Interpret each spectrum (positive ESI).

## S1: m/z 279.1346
91.0554/0.170
116.0709/0.812 C5H10NO2+
119.0490/0.129 C8H7O+
136.0752/1.000 C8H10NO+
137.0773/0.107
214.1432/0.358
215.1506/0.100
242.1377/0.196
260.1501/0.683
279.1330/0.184 C14H19N2O4+ (precursor)
Interpretation: [M+H]+ of C14H18N2O4; a weak lead is tyrosyl-proline, NC(Cc1ccc(O)cc1)C(=O)N1CCCC1C(=O)O or something close to it. It comes off at 149 s.
Candidates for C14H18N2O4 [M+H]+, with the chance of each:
- tyrosyl-proline, NC(Cc1ccc(O)cc1)C(=O)N1CCCC1C(=O)O 0.56
- something else 0.44

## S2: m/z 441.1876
136.0768/0.140 C8H10NO+
188.0709/0.262 C11H10NO2+
189.0747/0.168
279.1349/0.184 C14H19N2O4+
280.1192/0.277 C14H18NO5+
281.1201/0.119
357.1471/0.223
405.1671/1.000 C20H25N2O7+
423.1770/0.262 C20H27N2O8+
441.1931/0.151
Interpretation: Ion formula probably C20H29N2O9+. It comes off at 150 s.

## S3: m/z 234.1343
82.0646/0.914 C5H8N+
83.0483/0.413 C5H7O+
100.0749/0.639 C5H10NO+
128.0711/1.000 C6H10NO2+
142.0861/0.388 C7H12NO2+
146.0810/0.993 C6H12NO3+
156.1025/0.612 C8H14NO2+
174.1146/0.466
188.0934/0.604
216.1246/0.288
Interpretation: Ion formula probably C10H20NO5+. Another ion of the same compound would help confirm this. It comes off at 150 s.

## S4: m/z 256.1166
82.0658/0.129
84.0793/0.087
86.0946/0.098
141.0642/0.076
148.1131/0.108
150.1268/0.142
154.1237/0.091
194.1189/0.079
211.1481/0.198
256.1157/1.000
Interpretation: Composition C10H19NNaO5+; not identified further. Another ion of the same compound would help confirm this. It comes off at 152 s.

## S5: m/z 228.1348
77.0378/0.036
86.0958/0.301 C5H12N+
113.9626/0.053
116.0700/0.278 C5H10NO2+
121.0653/0.273 C8H9O+
138.1025/0.297 C7H12N3+
167.0698/0.145 C9H11O3+
182.0935/1.000 C8H12N3O2+
183.0959/0.106
228.1346/0.631 C10H18N3O3+ (precursor)
Interpretation: Ion formula probably C10H18N3O3+. The call may need more than this one scan. It comes off at 152 s.

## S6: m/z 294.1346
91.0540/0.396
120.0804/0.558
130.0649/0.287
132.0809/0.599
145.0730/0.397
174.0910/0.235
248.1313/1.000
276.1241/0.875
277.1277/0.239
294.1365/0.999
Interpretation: Neutral losses: H2O to 276.1241, C6H10O5 to 132.0809, C8H13NO5 to 91.0540. Small ions: 132.0809 C9H10N+, 130.0649 C9H8N+, 120.0804 C8H10N+, 91.0540 C7H7+. No formula scored well. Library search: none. It comes off at 153 s.

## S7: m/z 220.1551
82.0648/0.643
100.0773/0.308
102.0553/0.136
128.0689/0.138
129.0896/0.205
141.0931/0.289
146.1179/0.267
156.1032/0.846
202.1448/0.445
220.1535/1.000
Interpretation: C10H22NO4+; most likely C10H21NO4 as [M+H]+. No structure assigned. It comes off at 156 s.

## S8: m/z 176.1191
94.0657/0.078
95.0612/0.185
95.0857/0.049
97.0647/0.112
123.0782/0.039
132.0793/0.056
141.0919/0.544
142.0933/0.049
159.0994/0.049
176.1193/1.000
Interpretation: Ion formula probably C10H14N3+. This scan alone may not settle the call. It comes off at 156 s.

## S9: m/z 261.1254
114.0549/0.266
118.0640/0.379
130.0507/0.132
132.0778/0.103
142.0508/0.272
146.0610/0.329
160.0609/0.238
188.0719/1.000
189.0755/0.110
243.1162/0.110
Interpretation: Ion formula probably C14H17N2O3+. This scan alone may not settle the call. It comes off at 157 s.

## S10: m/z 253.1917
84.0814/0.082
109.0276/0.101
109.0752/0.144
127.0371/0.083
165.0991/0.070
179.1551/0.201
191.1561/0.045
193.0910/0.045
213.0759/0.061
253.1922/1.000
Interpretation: Ion formula probably C14H25N2O2+. It comes off at 157 s.

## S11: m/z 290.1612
82.0643/0.473 C5H8N+
83.0484/0.267 C5H7O+
99.0437/0.288 C5H7O2+
100.0757/0.324 C5H10NO+
105.0693/0.234 C8H9+
118.0871/0.299 C5H12NO2+
128.0713/0.557 C6H10NO2+
139.0384/0.258 C7H7O3+
146.0824/1.000 C6H12NO3+
272.1501/0.287 C13H22NO5+
Interpretation: Ion formula probably C13H24NO6+. It comes off at 158 s.

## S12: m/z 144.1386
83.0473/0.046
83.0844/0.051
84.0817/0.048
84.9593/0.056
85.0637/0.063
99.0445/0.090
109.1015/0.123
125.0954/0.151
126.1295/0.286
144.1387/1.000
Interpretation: Composition C8H18NO+; not identified further. It comes off at 158 s.

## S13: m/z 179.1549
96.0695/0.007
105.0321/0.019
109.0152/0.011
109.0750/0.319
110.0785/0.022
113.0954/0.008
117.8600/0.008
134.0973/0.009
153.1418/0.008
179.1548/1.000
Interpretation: Composition C11H19N2+; not identified further. This scan alone may not settle the call. It comes off at 158 s.

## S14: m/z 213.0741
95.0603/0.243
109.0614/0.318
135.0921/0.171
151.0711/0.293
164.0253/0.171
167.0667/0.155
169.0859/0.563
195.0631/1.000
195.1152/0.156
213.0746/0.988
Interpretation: Neutral losses: H2O to 195.0631. Small ions: 95.0603 C5H7N2+. No formula scored well. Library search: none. It comes off at 159 s.

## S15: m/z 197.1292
82.0649/0.265 C5H8N+
83.0663/0.022
116.0709/0.386 C5H10NO2+
123.0916/0.106 C7H11N2+
134.0959/0.081 C9H12N+
152.0691/0.021
162.0937/0.032
179.1194/0.149
180.1046/0.047
197.1295/1.000 C10H17N2O2+ (precursor)
Interpretation: C10H17N2O2+; most likely C10H16N2O2 as [M+H]+. No structure assigned. It comes off at 160 s.

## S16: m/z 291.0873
119.0491/0.084 C8H7O+
123.0441/0.431 C7H7O2+
130.0526/0.096
139.0389/1.000 C7H7O3+
140.0416/0.095
146.0828/0.153
147.0445/0.333 C9H7O2+
165.0576/0.128
174.1162/0.104
176.0568/0.088
Interpretation: [M+H]+ of C15H14O6; best candidate, uncertain: epicatechin, Oc1cc(O)c2c(c1)OC(c1ccc(O)c(O)c1)C(O)C2. It comes off at 160 s.
Candidates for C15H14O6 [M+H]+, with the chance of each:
- epicatechin, Oc1cc(O)c2c(c1)OC(c1ccc(O)c(O)c1)C(O)C2 0.58
- 3`,4,4`,5,7-Pentahydroxyflavan, Oc1cc(O)c2c(c1)OC(c1ccc(O)c(O)c1)CC2O 0.05
- something else 0.37

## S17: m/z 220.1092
82.0635/0.057
94.0646/0.124 C6H8N+
95.0603/0.300 C5H7N2+
132.0833/0.040
146.0963/0.027
174.1024/0.028
176.1193/1.000 C10H14N3+
177.1202/0.172
184.1077/0.054
202.1045/0.033
Interpretation: Ion formula probably C11H14N3O2+. It comes off at 160 s.

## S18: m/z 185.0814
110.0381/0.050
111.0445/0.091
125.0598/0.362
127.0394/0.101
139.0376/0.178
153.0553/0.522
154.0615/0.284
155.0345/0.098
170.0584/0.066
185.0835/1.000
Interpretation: Neutral losses: CH4O to 153.0553, C2H4O2 to 125.0598. Small ions: 155.0345 C7H7O4+, 154.0615 C6H8N3O2+, 153.0553 C8H9O3+, 127.0394 C6H7O3+, 125.0598 C7H9O2+, 111.0445 C6H7O2+. No formula scored well. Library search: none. It comes off at 162 s.

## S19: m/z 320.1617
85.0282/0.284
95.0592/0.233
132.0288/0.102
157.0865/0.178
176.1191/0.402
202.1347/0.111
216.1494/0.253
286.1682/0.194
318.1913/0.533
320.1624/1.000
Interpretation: Small ions: 157.0865 C8H13O3+, 85.0282 C4H5O2+. No formula scored well. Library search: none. It comes off at 162 s.

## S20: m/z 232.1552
95.0606/0.033
107.0472/0.039
114.0377/0.059
118.0497/1.000 C4H8NO3+
119.0540/0.100
134.0929/0.036
148.1142/0.032
160.0457/0.128
222.0870/0.060
232.1572/0.136 C11H22NO4+ (precursor)
Interpretation: Ion formula probably C11H22NO4+. It comes off at 163 s.

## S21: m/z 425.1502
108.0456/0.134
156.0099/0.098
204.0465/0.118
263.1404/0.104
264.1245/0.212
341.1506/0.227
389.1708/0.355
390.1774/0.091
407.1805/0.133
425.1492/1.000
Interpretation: No formula scored well. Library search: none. It comes off at 163 s.

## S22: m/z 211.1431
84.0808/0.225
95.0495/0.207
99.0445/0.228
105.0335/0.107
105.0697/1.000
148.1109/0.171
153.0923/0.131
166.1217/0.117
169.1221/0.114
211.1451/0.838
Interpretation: Neutral losses: CH3NO to 166.1217. Small ions: 105.0697 C8H9+, 99.0445 C5H7O2+, 95.0495 C6H7O+, 84.0808 C5H10N+. No formula scored well. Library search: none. It comes off at 165 s.

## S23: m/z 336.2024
82.0639/0.473
83.0479/0.234
99.0431/0.243
100.0752/0.270 C5H10NO+
128.0692/0.435
156.1020/1.000 C8H14NO2+
174.1121/0.553 C8H16NO3+
185.1170/0.211 C10H17O3+
290.1601/0.358 C13H24NO6+
318.1853/0.271
Interpretation: Ion formula probably C15H30NO7+. It comes off at 166 s.
Candidates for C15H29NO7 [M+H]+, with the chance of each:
- COCC(OC)C(OC(C)=O)C(OC)C(COC)N(C)C(C)=O 0.14
- CCCCCCCNC(=O)OCC1OC(OC)C(O)C(O)C1O 0.04
- something else 0.82

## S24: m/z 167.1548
84.0819/0.049 C5H10N+
84.9594/0.082
86.0957/0.276 C5H12N+
94.0634/0.135
120.0840/0.068
123.0828/0.099
138.0547/0.161
150.1285/1.000 C10H16N+
151.1332/0.095
167.1546/0.836 C10H19N2+ (precursor)
Interpretation: Composition C10H19N2+; not identified further. This scan alone may not settle the call. It comes off at 167 s.

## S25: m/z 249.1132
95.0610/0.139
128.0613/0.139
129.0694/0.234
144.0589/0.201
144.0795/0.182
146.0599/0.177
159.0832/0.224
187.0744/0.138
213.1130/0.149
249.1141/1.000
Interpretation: Small ions: 129.0694 C10H9+, 95.0610 C5H7N2+. No formula scored well. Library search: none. It comes off at 168 s.

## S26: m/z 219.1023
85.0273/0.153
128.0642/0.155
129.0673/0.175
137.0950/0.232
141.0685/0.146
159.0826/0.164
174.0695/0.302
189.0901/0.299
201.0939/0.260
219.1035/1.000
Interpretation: No formula scored well. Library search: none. It comes off at 169 s.

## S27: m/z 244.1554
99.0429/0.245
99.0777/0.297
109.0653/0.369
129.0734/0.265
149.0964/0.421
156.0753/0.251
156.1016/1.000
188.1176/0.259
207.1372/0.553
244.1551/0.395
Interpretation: Ion formula probably C12H22NO4+. It comes off at 171 s.

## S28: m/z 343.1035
85.0275/0.080 C4H5O2+
122.0376/0.085
131.0477/0.107
133.0653/0.214 C9H9O+
137.0602/1.000 C8H9O2+
138.0638/0.091
163.0763/0.392 C10H11O2+
181.0503/0.785 C9H9O4+
182.0531/0.176
325.0917/0.080 C15H17O8+
Interpretation: [M+H-H2O]+ of C15H20O10; a weak lead is COc1cc(C(=O)OCC2OC(O)C(O)C(O)C2O)cc(OC)c1O or something close to it. This scan alone may not settle the call. It comes off at 171 s.
Candidates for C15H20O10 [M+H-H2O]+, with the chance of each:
- COc1cc(C(=O)OCC2OC(O)C(O)C(O)C2O)cc(OC)c1O 0.28
- Benzoic acid + 1O, 2MeO, O-Hex, COc1cc(C(=O)OC2OC(CO)C(O)C(O)C2O)cc(OC)c1O 0.08
- Glucosyringic acid, COc1cc(C(=O)O)cc(OC)c1OC1OC(CO)C(O)C(O)C1O 0.07
- COc1cc(C(=O)OC2C(O)OC(CO)C(O)C2O)cc(OC)c1O 0.03
- something else 0.54

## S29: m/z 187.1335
79.0546/0.086 C6H7+
81.0688/0.181
95.0860/0.102 C7H11+
97.0652/0.517 C6H9O+
123.0794/0.147
140.1082/0.141
141.0910/1.000 C8H13O2+
169.1230/0.065 C10H17O2+
171.1013/0.095 C9H15O3+
187.1317/0.072 C10H19O3+ (precursor)
Interpretation: Composition C10H19O3+; not identified further. This scan alone may not settle the call. It comes off at 171 s.

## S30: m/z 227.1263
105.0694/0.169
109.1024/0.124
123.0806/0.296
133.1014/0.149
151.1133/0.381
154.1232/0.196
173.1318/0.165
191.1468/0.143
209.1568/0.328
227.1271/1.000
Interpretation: Ion formula probably C10H20NaO4+. The call may need more than this one scan. It comes off at 172 s.

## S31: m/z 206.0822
115.0540/0.211 C9H7+
118.0644/0.562 C8H8N+ (piece *c1c[nH]c2ccccc12)
130.0650/0.785 C9H8N+ indolylmethyl (quinolinium)
132.0816/0.191 C9H10N+ (piece *Cc1c[nH]c2ccccc12)
141.0915/0.184
146.0615/0.215
160.0766/0.637 C10H10NO+
170.0598/0.264 C11H8NO+
188.0723/0.551
206.0826/1.000 C11H12NO3+ (precursor)
Interpretation: [M+H]+ of C11H11NO3, probably Indolelactic acid, O=C(O)C(O)Cc1c[nH]c2ccccc12. It comes off at 173 s.
Candidates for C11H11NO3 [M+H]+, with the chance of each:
- Indolelactic acid, O=C(O)C(O)Cc1c[nH]c2ccccc12 0.86
- something else 0.14

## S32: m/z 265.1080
97.1014/0.607 C7H13+
125.0965/0.604 C8H13O+
145.0659/1.000 C10H9O+
173.0602/0.804 C11H9O2+
190.0620/0.818 C11H10O3+•
205.0866/0.834 C12H13O3+
217.0872/0.422 C13H13O3+
228.1324/0.493
245.1452/0.352
246.1444/0.543
Interpretation: Ion formula probably C14H17O5+. It comes off at 174 s.

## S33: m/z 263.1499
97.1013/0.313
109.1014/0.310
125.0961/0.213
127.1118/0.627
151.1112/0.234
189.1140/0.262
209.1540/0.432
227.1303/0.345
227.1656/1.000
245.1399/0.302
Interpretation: Composition C12H23O6+; not identified further. Another ion of the same compound would help confirm this. It comes off at 175 s.

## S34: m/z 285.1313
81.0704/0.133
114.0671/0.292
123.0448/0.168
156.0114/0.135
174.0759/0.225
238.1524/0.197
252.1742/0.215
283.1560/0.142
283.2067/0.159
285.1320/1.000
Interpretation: Composition C12H22NaO6+; not identified further. Another ion of the same compound would help confirm this. It comes off at 175 s.

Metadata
Sample origin: Homo sapiens
Instrument: maXis
Cesarean delivery: No
Treatment: antibiotic use: <1 month
Clinical group: rotavirus vaccine non-responder
Extract: 90% ethanol
Material: stool
Study: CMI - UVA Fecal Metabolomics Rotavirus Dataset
Tags: CMI, GNPS, Fecal, Metabolomics
